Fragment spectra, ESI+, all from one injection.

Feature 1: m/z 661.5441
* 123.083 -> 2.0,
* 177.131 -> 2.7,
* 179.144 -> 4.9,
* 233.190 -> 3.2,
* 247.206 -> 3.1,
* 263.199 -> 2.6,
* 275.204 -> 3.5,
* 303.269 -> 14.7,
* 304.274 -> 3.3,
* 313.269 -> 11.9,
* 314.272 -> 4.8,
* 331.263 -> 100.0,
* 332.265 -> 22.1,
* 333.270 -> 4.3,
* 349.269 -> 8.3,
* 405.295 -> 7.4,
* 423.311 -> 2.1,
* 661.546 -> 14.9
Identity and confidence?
Ion formula probably C41H73O6+. Estimated probability 0.50. Elutes at 9.0 min.
Fragment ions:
  179.144: C12H19O+
  303.269: C21H35O+
  331.263: C22H35O2+
  661.546: precursor

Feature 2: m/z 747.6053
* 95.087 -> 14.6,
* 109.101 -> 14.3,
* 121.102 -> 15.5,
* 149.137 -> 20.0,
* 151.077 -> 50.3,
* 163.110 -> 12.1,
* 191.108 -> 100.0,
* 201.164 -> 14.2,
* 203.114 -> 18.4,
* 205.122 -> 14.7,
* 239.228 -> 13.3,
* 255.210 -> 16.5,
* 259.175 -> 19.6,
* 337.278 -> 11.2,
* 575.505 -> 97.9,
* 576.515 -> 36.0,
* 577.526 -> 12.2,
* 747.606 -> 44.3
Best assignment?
By mass alone: 95.087 C7H11+. Elutes at 9.1 min.

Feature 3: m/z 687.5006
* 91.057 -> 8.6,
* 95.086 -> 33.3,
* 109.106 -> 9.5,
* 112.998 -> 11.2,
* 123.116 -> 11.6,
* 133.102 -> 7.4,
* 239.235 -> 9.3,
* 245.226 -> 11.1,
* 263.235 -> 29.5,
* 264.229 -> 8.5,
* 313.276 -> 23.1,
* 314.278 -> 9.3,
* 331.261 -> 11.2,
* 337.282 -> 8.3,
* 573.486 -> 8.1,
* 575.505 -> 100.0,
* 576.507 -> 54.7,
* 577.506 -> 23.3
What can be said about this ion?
[M+H]+ of C38H71O8P; a weak lead is CCCCCC=CCC=CCCCCCCCC(=O)OC(COC(=O)CCCCCCCCCCCCCCC)COP(=O)(O)OC or something close to it. Class: Glycerophospholipids. Estimated probability 0.60. Elutes at 9.1 min.
Fragment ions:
  95.086: C7H11+
  123.116: C9H15+
  133.102: C10H13+
  245.226: C18H29+
  313.276: C19H37O3+
Chance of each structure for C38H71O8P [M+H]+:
  CCCCCC=CCC=CCCCCCCCC(=O)OC(COC(=O)CCCCCCCCCCCCCCC)COP(=O)(O)OC, p=60%
  CCCCCC=CCC=CCCCCCCCC(=O)OCC(COP(=O)(O)OC)OC(=O)CCCCCCCCCCCCCCC (in silico), p=4%
  not listed, p=36%

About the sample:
Organisms in the study include: Solanum lycopersicum, Capsicum annuum, Solanum umbelliferum
Mass spectrometer: micrOTOF-Q II
Study design: Untargeted LC-MS/MS metabolomics of dissected aerial tissues of nightshade plants (tomato, pepper, bluewitch nightshade) to map metabolite distribution across plant parts for 3D ion maps. Tissue types such as leaf, stem, flower and fruit are compared.
Material: leaf
Extract: ethyl acetate:methanol:water 2:2:1
Data set: 3D Nightshades MTQ
Repository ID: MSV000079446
